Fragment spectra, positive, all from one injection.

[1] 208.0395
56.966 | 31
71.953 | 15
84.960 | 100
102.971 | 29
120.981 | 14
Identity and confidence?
Likely inorganic or metal-containing ion. Eluted at 13.0 min.

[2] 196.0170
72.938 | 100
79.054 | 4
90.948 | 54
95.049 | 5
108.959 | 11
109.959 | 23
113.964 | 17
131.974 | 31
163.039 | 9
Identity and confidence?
Likely inorganic or metal-containing ion. Eluted at 13.1 min.

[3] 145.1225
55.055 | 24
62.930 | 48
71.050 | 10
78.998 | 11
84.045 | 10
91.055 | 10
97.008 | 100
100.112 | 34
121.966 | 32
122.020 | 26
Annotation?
C8H17O2+; most likely C8H16O2 as [M+H]+. No structure assigned. Some main peaks are unassigned, so the spectrum may be mixed. Eluted at 12.9 min.

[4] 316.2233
55.055 | 5 = C4H7+
57.070 | 6 = C4H9+
69.070 | 15 = C5H9+
86.097 | 100 = C5H12N+
106.065 | 4 = C7H8N+
157.134 | 17 = C8H17N2O+
What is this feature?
Best ion formula, uncertain: C15H30N3O4+. Eluted at 13.2 min.
Possible structures for C15H29N3O4 [M+H]+ (probability): Ile-Ala-Ile, CCC(C)C(N)C(=O)NC(C)C(=O)NC(C(=O)O)C(C)CC, p=0.20 | Ile-Ala-Leu, CCC(C)C(N)C(=O)NC(C)C(=O)NC(CC(C)C)C(=O)O, p=0.06 | Leu-Ala-Leu, CC(C)CC(N)C(=O)NC(C)C(=O)NC(CC(C)C)C(=O)O, p=0.06 | Ala-Ile-Ile, CCC(C)C(NC(=O)C(NC(=O)C(C)N)C(C)CC)C(=O)O, p=0.05 | Ala-Leu-Ile, CCC(C)C(NC(=O)C(CC(C)C)NC(=O)C(C)N)C(=O)O, p=0.05 | none of these, p=0.58

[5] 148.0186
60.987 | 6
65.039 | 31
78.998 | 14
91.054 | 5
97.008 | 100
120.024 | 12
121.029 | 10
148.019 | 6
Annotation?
Best ion formula, uncertain: C11H2N+. May be an in-source fragment. Eluted at 13.4 min.

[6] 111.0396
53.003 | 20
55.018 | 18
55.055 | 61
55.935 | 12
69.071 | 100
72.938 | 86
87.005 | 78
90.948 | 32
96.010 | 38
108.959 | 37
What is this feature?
No formula scored well. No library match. Eluted at 13.3 min.

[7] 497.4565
53.003 | 20 = C3HO+
55.055 | 39 = C4H7+
57.071 | 100 = C4H9+
59.050 | 7 = C3H7O+
71.086 | 44 = C5H11+
83.049 | 7 = C5H7O+
85.102 | 17 = C6H13+
101.060 | 31 = C5H9O2+
111.044 | 10 = C6H7O2+
129.055 | 10 = C6H9O3+
Identity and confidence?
Best ion formula, uncertain: C31H61O4+. Class: Fatty Acyls. Eluted at 13.0 min.

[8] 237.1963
55.055 | 24 = C4H7+
67.055 | 22 = C5H7+
70.066 | 100 = C4H8N+
81.070 | 14 = C6H9+
93.070 | 14 = C7H9+
97.008 | 40
120.024 | 34
121.101 | 26 = C9H13+
178.160 | 14 = C12H20N+ (loss of C2H5NO)
237.197 | 31 = C14H25N2O+ precursor
What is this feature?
Best ion formula, uncertain: C14H25N2O+. Eluted at 12.8 min.

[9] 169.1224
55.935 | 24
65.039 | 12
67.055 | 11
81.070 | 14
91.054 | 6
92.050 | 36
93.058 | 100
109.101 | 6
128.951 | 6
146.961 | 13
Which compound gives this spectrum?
C10H17O2+; most likely C10H16O2 as [M+H]+. No structure assigned. Some main peaks are unassigned, so the spectrum may be mixed. Eluted at 12.9 min.

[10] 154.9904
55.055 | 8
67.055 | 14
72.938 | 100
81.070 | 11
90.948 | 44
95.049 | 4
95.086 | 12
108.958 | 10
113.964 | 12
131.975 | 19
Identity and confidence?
Probably not a sample metabolite as such: iron adduct ion, FeC4H7N2O+. Eluted at 12.8 min.

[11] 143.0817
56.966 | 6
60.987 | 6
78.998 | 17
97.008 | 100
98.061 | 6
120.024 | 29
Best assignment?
Best ion formula, uncertain: C6H11N2O2+. Some main peaks are unassigned, so the spectrum may be mixed. Eluted at 12.7 min.

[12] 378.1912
70.066 | 100 = C4H8N+
71.069 | 7
79.055 | 6 = C6H7+
82.066 | 14 = C5H8N+
91.055 | 16 = C7H7+
100.076 | 100 = C5H10NO+
101.079 | 8
105.071 | 12 = C8H9+
128.071 | 68 = C6H10NO2+
129.074 | 8
Which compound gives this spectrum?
C20H28NO6+; most likely C20H27NO6 as [M+H]+. No structure assigned. Class: Prenol lipids. Eluted at 12.9 min.

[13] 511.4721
53.003 | 8 = C3HO+
55.055 | 41 = C4H7+
57.071 | 100 = C4H9+
59.050 | 12 = C3H7O+
71.086 | 58 = C5H11+
83.049 | 11 = C5H7O+
85.101 | 13 = C6H13+
101.060 | 29 = C5H9O2+
129.055 | 8 = C6H9O3+
403.992 | 6
Best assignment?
Best ion formula, uncertain: C32H63O4+. Class: Fatty Acyls. Eluted at 12.8 min.

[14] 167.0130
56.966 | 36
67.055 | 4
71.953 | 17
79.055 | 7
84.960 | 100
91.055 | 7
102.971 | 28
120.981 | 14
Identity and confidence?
Probably not a sample metabolite as such: calcium adduct ion, CaC5H7N2O2+. Eluted at 12.8 min.

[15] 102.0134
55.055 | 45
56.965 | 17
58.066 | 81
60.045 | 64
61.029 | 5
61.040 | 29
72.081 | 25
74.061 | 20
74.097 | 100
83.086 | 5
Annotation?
No formula scored well. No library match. Eluted at 12.9 min.

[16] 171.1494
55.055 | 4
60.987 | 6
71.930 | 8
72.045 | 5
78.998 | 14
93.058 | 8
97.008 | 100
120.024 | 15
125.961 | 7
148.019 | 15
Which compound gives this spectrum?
Best ion formula, uncertain: C9H19N2O+. This spectrum alone may not be enough to confirm it. Some main peaks are unassigned, so the spectrum may be mixed. Eluted at 12.8 min.

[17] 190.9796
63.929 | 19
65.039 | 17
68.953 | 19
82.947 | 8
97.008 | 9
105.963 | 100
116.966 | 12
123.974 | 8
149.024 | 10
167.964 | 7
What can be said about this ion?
Probably not a sample metabolite as such: calcium adduct ion, CaC3H7N2O3S+. Eluted at 13.0 min.

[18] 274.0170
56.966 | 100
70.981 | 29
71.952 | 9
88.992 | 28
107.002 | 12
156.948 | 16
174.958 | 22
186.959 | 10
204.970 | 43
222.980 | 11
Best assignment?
Likely inorganic or metal-containing ion. Eluted at 12.9 min.

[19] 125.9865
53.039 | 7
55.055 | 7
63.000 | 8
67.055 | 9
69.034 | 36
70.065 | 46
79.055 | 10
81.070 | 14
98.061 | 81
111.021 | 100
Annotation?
No formula scored well. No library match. Eluted at 13.0 min.

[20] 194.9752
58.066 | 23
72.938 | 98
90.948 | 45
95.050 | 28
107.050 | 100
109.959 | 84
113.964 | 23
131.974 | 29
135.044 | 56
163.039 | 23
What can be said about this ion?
No formula scored well. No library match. Eluted at 13.0 min.

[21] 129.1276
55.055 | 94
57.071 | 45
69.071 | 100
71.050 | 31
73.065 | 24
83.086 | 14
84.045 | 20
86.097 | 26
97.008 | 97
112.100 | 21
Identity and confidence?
Losses from the precursor: C2H6O to 83.086, C4H8 to 73.065. Low-mass fragments fit 86.097 C5H12N+, 83.086 C6H11+. No formula scored well. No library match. Eluted at 13.2 min.

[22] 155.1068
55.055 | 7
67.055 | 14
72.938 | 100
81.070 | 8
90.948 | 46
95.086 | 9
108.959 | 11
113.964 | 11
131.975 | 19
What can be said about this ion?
C9H15O2+; most likely C9H14O2 as [M+H]+. No structure assigned. Some main peaks are unassigned, so the spectrum may be mixed. Eluted at 12.9 min.

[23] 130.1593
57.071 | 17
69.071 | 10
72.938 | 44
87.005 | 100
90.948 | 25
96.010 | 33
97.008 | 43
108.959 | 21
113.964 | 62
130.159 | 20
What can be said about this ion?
Best ion formula, uncertain: C8H20N+. This spectrum alone may not be enough to confirm it. Some main peaks are unassigned, so the spectrum may be mixed. Eluted at 13.0 min.

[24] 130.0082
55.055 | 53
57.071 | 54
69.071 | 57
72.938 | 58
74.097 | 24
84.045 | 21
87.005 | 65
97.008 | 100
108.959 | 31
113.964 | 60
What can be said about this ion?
No formula scored well. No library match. Eluted at 13.2 min.

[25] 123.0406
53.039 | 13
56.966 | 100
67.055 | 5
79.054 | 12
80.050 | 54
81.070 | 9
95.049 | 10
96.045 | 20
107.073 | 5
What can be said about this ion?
Low-mass fragments fit 53.039 C4H5+. No formula scored well. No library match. Eluted at 12.8 min.

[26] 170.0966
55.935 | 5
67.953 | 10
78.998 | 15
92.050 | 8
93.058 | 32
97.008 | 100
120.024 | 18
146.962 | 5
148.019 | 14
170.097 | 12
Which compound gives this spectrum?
Composition C12H12N+; not identified further. Eluted at 12.8 min.

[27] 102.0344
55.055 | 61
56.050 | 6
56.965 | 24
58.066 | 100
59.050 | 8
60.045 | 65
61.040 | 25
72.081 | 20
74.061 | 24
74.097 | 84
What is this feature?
No formula scored well. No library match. Eluted at 13.0 min.

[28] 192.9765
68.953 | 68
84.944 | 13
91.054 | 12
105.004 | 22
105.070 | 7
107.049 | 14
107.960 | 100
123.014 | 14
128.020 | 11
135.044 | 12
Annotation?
No formula scored well. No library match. Eluted at 12.9 min.

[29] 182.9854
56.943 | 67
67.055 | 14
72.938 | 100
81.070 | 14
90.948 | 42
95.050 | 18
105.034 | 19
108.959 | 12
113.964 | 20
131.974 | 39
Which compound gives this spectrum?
Likely inorganic or metal-containing ion. Eluted at 12.9 min.

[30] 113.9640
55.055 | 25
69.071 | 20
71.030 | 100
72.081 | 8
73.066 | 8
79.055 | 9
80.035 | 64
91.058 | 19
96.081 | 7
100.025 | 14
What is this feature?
No formula scored well. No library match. Eluted at 13.0 min.

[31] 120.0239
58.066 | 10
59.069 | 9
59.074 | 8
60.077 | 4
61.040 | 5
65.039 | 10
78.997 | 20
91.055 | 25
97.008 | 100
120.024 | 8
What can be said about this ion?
No formula scored well. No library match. Eluted at 13.0 min.

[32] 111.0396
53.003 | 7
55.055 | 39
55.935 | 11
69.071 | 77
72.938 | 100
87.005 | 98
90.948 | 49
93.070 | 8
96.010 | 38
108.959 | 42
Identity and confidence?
No formula scored well. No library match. Eluted at 12.7 min.

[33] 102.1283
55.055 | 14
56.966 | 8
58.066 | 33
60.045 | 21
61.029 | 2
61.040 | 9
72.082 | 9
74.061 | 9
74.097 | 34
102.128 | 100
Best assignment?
Losses from the precursor: C2H4 to 74.097. No formula scored well. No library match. Eluted at 12.6 min.

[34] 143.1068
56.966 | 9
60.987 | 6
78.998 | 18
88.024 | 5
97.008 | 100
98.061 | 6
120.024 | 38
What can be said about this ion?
Best ion formula, uncertain: C8H15O2+. This spectrum alone may not be enough to confirm it. Some main peaks are unassigned, so the spectrum may be mixed. Eluted at 13.1 min.

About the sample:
Acquired on: Thermo-Fisher Q-Orbitrap MS/MS
Preparation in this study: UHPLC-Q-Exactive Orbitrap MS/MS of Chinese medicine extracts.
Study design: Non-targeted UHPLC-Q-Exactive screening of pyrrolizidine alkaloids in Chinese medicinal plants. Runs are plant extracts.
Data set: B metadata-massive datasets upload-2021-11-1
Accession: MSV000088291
